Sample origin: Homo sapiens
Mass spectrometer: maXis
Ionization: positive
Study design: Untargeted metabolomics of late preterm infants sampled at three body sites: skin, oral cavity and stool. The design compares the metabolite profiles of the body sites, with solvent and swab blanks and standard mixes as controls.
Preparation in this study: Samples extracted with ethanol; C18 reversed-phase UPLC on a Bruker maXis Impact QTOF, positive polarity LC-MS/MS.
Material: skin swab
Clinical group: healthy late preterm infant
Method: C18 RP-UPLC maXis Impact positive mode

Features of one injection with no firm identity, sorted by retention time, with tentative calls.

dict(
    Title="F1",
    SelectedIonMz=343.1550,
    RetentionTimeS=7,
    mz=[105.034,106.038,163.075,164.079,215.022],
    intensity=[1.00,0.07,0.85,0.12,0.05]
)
Fragments: 163.075 C10H11O2+, 105.034 C7H5O+. [M+H]+ of C20H22O5; best candidate, uncertain: Di(propylene glycol) dibenzoate, CC(COCC(C)OC(=O)c1ccccc1)OC(=O)c1ccccc1. Likely class: Benzene and substituted derivatives. Confidence 0.61.
Structure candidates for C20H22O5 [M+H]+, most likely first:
Di(propylene glycol) dibenzoate, CC(COCC(C)OC(=O)c1ccccc1)OC(=O)c1ccccc1, p=0.61
2-(2-benzoyloxypropoxy)propyl benzoate, CC(COC(=O)c1ccccc1)OCC(C)OC(=O)c1ccccc1, p=0.11
3-(3-benzoyloxypropoxy)propyl benzoate, O=C(OCCCOCCCOC(=O)c1ccccc1)c1ccccc1, p=0.10
2-(1-benzoyloxypropan-2-yloxy)propyl benzoate, CC(COC(=O)c1ccccc1)OC(C)COC(=O)c1ccccc1, p=0.09
other, p=0.09

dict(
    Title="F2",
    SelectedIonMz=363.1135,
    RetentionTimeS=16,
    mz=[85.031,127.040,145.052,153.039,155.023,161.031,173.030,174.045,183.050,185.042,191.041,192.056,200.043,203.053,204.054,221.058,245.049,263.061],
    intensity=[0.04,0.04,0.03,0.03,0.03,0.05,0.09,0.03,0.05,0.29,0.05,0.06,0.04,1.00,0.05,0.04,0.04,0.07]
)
Ranked ion formulas (unconfirmed): C16H19N4O4S+ (96% of fragment height).

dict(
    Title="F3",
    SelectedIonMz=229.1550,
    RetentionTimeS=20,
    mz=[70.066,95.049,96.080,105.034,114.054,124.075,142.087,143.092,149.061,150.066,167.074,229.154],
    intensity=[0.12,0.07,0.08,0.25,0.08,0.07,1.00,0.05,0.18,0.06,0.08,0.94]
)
Composition C11H21N2O3+; not identified further. A better scan would help confirm this. Confidence 0.97.
Structure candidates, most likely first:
Tmap, CC(C(=O)N1CCCC1C(=O)[O-])[N+](C)(C)C as [M]+, p=0.30
C[N+](C)(C)CCC(=O)N1CCCC1C(=O)O as [M]+ (in silico), p=0.03
other, p=0.67

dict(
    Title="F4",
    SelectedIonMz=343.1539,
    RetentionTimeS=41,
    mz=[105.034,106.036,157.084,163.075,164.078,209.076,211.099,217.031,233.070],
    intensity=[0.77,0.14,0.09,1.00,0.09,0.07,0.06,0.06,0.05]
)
Tentatively Di(propylene glycol) dibenzoate, CC(COCC(C)OC(=O)c1ccccc1)OC(=O)c1ccccc1 or a related isomer (C20H22O5, [M+H]+). A better scan would help confirm this. Confidence 0.69.
Structure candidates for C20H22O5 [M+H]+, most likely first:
Di(propylene glycol) dibenzoate, CC(COCC(C)OC(=O)c1ccccc1)OC(=O)c1ccccc1, p=0.46
3-(3-benzoyloxypropoxy)propyl benzoate, O=C(OCCCOCCCOC(=O)c1ccccc1)c1ccccc1, p=0.18
2-(2-benzoyloxypropoxy)propyl benzoate, CC(COC(=O)c1ccccc1)OCC(C)OC(=O)c1ccccc1, p=0.11
3-(2-benzoyloxypropoxy)propyl benzoate, CC(COCCCOC(=O)c1ccccc1)OC(=O)c1ccccc1, p=0.09
other, p=0.16

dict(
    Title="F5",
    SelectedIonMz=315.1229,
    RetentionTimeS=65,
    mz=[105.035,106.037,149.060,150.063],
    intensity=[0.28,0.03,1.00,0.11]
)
Fragment formulas: 149.060 C9H9O2+, 105.035 C7H5O+. [M+H]+ of C18H18O5; best candidate, uncertain: Diethylene glycol dibenzoate, O=C(OCCOCCOC(=O)c1ccccc1)c1ccccc1. Confidence 0.56.
Structure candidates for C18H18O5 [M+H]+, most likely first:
Diethylene glycol dibenzoate, O=C(OCCOCCOC(=O)c1ccccc1)c1ccccc1, p=0.56
other, p=0.44

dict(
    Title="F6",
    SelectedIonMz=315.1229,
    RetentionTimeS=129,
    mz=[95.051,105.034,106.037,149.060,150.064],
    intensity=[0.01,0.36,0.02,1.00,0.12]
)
[M+H]+ of C18H18O5; best candidate, uncertain: Diethylene glycol dibenzoate, O=C(OCCOCCOC(=O)c1ccccc1)c1ccccc1. Confidence 0.56.
Structure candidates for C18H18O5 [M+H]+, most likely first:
Diethylene glycol dibenzoate, O=C(OCCOCCOC(=O)c1ccccc1)c1ccccc1, p=0.56
other, p=0.44

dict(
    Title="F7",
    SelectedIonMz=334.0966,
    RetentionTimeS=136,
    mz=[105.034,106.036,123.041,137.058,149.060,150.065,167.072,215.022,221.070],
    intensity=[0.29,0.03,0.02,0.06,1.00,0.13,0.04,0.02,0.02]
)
Ranked ion formulas (unconfirmed): C16H17ClN3O3+ (100% of fragment height).

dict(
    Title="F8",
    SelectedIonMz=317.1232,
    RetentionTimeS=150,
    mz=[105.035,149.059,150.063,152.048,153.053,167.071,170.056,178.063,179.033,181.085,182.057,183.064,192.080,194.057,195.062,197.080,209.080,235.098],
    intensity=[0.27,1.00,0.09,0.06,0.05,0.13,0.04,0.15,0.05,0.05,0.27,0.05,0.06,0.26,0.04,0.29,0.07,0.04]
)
Best ion formula, uncertain: C14H21O8+. The call may need more than this one scan. Confidence 0.66.

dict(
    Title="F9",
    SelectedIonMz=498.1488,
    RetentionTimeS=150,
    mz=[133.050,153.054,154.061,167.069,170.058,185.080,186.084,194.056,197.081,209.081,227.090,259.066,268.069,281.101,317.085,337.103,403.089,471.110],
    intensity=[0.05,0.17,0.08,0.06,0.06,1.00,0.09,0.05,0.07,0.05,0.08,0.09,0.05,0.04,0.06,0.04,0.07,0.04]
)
Best ion formula, uncertain: C19H29N3NaO9S+. Another ion of the same compound would help confirm this. Confidence 0.74.

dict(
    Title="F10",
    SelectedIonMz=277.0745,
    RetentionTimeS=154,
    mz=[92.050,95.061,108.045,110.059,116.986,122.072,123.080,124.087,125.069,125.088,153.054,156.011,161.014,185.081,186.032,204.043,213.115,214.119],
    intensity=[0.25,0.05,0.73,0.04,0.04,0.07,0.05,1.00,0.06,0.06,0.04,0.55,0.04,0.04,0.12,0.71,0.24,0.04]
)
C12H13N4O2S+; most likely C12H12N4O2S as [M+H]+. No structure assigned. Likely class: Benzene and substituted derivatives. Confidence 0.86.

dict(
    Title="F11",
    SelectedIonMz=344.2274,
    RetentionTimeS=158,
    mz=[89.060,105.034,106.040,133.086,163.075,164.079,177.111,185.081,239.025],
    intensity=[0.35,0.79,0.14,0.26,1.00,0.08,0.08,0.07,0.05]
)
Assigned ions: 163.075 C10H11O2+, 133.086 C6H13O3+, 105.034 C7H5O+, 89.060 C4H9O2+. [M+NH4]+ of C14H30O8, probably heptaethylene glycol, OCCOCCOCCOCCOCCOCCOCCO. Likely class: Organooxygen compounds. Confidence 0.88.
Structure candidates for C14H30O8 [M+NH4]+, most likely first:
heptaethylene glycol, OCCOCCOCCOCCOCCOCCOCCO, p=0.88
other, p=0.12

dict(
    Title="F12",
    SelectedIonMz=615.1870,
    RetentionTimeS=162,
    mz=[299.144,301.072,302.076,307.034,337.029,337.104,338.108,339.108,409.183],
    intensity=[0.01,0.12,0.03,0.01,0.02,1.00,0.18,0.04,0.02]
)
Ranked ion formulas (unconfirmed): C34H31O11+ (100% of fragment height).

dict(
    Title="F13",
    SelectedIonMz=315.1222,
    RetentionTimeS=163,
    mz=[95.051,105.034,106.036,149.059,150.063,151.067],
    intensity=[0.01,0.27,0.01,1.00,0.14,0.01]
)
[M+H]+ of C18H18O5, probably Diethylene glycol dibenzoate, O=C(OCCOCCOC(=O)c1ccccc1)c1ccccc1. A better scan would help confirm this. Confidence 0.78.
Structure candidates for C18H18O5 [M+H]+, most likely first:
Diethylene glycol dibenzoate, O=C(OCCOCCOC(=O)c1ccccc1)c1ccccc1, p=0.78
other, p=0.22

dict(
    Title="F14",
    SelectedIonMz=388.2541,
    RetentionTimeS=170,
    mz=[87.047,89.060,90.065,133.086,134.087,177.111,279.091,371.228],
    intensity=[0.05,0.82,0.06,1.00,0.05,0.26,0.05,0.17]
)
Neutral losses: NH3 to 371.228. [M+NH4]+ of C16H34O9, probably Octaethylene glycol, OCCOCCOCCOCCOCCOCCOCCOCCO. Likely class: Organooxygen compounds. Confidence 0.89.
Structure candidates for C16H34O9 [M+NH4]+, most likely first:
Octaethylene glycol, OCCOCCOCCOCCOCCOCCOCCOCCO, p=0.89
other, p=0.11

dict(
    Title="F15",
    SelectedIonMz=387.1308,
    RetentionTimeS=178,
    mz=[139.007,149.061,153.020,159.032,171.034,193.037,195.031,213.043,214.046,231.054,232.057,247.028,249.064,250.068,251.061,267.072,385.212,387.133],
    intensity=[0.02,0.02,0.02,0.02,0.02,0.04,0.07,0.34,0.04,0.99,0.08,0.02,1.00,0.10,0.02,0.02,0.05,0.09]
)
Ranked ion formulas (unconfirmed): C18H19N4O6+ (91% of fragment height).

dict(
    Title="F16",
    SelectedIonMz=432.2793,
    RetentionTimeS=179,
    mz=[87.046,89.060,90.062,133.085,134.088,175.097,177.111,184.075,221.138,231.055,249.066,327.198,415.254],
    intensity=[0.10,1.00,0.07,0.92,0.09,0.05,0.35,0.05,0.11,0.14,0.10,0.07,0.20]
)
Neutral losses: NH3 to 415.254. [M+NH4]+ of C18H38O10, probably Nonaethylene glycol, OCCOCCOCCOCCOCCOCCOCCOCCOCCO. Likely class: Organooxygen compounds. Confidence 0.87.
Structure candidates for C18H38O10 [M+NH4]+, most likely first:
Nonaethylene glycol, OCCOCCOCCOCCOCCOCCOCCOCCOCCO, p=0.87
other, p=0.13

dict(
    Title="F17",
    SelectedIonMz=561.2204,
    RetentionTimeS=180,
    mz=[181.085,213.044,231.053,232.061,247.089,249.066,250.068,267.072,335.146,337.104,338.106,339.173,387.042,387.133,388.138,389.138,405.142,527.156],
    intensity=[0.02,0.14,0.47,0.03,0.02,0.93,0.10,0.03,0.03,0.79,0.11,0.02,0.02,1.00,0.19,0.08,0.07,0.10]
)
Best ion formula, uncertain: C26H41O9S2+. Another ion of the same compound would help confirm this.

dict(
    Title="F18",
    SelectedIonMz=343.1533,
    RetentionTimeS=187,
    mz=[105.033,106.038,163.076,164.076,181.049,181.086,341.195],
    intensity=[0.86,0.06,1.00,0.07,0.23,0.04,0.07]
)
[M+H]+ of C20H22O5; best candidate, uncertain: Di(propylene glycol) dibenzoate, CC(COCC(C)OC(=O)c1ccccc1)OC(=O)c1ccccc1. Likely class: Benzene and substituted derivatives. Confidence 0.60.
Structure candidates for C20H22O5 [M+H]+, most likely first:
Di(propylene glycol) dibenzoate, CC(COCC(C)OC(=O)c1ccccc1)OC(=O)c1ccccc1, p=0.60
2-(2-benzoyloxypropoxy)propyl benzoate, CC(COC(=O)c1ccccc1)OCC(C)OC(=O)c1ccccc1, p=0.11
3-(3-benzoyloxypropoxy)propyl benzoate, O=C(OCCCOCCCOC(=O)c1ccccc1)c1ccccc1, p=0.10
2-(1-benzoyloxypropan-2-yloxy)propyl benzoate, CC(COC(=O)c1ccccc1)OC(C)COC(=O)c1ccccc1, p=0.09
other, p=0.10

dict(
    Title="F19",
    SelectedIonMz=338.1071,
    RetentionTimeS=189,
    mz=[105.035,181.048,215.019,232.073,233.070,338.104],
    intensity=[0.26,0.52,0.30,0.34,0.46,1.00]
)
[M+Na]+ of C18H18O5, probably Diethylene glycol dibenzoate, O=C(OCCOCCOC(=O)c1ccccc1)c1ccccc1. What was isolated is the M+1 isotope of that ion. Confidence 0.72.

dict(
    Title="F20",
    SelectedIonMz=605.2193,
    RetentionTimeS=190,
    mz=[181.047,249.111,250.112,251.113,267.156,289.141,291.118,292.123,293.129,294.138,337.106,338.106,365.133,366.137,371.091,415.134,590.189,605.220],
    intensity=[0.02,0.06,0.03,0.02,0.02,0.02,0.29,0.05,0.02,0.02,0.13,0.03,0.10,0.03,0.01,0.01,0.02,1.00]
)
[M+Na]+ of C28H38O13; probably Lyoniresinol 9'-glucoside, COc1cc(C2c3c(cc(OC)c(O)c3OC)CC(CO)C2COC2OC(CO)C(O)C(O)C2O)cc(OC)c1O or a near isomer. Likely class: Lignan glycosides. Confidence 0.72.
Structure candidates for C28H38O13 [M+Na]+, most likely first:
Lyoniresinol 9'-glucoside, COc1cc(C2c3c(cc(OC)c(O)c3OC)CC(CO)C2COC2OC(CO)C(O)C(O)C2O)cc(OC)c1O, p=0.72
Lyoniresinol 9-glucoside, COc1cc(C2c3c(cc(OC)c(O)c3OC)CC(COC3OC(CO)C(O)C(O)C3O)C2CO)cc(OC)c1O, p=0.03
other, p=0.25

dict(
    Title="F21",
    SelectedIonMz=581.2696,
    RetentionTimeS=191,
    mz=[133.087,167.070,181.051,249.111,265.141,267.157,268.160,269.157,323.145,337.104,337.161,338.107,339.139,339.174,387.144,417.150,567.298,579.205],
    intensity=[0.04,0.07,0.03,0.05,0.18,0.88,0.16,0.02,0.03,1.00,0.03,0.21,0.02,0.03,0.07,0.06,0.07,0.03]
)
Best ion formula, uncertain: C31H42NaO9+. A better scan would help confirm this. Confidence 0.75.

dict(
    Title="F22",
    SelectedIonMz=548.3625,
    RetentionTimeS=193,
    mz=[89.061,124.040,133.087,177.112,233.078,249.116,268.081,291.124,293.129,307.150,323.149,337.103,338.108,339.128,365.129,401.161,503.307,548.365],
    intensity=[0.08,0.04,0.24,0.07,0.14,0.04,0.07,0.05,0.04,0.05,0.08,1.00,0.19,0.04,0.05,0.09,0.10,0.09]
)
Best ion formula, uncertain: C24H54NO12+. A better scan would help confirm this. Much of the strong signal is not assigned to this ion.

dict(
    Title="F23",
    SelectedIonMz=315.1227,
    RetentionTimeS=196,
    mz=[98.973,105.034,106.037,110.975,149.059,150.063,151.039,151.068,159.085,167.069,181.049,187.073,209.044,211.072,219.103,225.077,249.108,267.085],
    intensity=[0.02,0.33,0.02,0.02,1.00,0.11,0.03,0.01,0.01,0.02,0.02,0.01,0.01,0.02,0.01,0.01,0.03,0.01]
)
[M+H]+ of C18H18O5; best candidate, uncertain: Diethylene glycol dibenzoate, O=C(OCCOCCOC(=O)c1ccccc1)c1ccccc1. Confidence 0.55.
Structure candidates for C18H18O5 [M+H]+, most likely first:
Diethylene glycol dibenzoate, O=C(OCCOCCOC(=O)c1ccccc1)c1ccccc1, p=0.55
other, p=0.45

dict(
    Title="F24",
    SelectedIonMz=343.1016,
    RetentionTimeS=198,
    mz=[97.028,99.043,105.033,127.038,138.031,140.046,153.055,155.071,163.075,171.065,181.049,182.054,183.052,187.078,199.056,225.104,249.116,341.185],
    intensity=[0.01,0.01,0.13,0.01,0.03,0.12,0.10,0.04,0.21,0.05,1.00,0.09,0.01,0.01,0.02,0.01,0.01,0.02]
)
Neutral losses: C6H10O5 to 181.049. Peaks explained: 181.049 C9H9O4+, 171.065 C8H11O4+, 163.075 C10H11O2+, 155.071 C8H11O3+, 153.055 C8H9O3+, 105.033 C7H5O+. Tentatively COc1cc(C(=O)OCC2OC(O)C(O)C(O)C2O)cc(OC)c1O or a related isomer (C15H20O10, [M+H-H2O]+). Confidence 0.51.
Structure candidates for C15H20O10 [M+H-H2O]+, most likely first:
COc1cc(C(=O)OCC2OC(O)C(O)C(O)C2O)cc(OC)c1O, p=0.42
Benzoic acid + 1O, 2MeO, O-Hex, COc1cc(C(=O)OC2OC(CO)C(O)C(O)C2O)cc(OC)c1O, p=0.08
COc1cc(C(=O)OC2C(O)OC(CO)C(O)C2O)cc(OC)c1O, p=0.03
COc1cc(C(=O)OC2C(O)C(O)OC(CO)C2O)cc(OC)c1O (in silico), p=0.03
other, p=0.44

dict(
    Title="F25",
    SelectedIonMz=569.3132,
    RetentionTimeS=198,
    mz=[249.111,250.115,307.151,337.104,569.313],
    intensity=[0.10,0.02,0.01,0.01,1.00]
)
[M+Na]+ of C24H50O13, probably dodecaethylene glycol, OCCOCCOCCOCCOCCOCCOCCOCCOCCOCCOCCOCCO. Another ion of the same compound would help confirm this. Confidence 0.75.
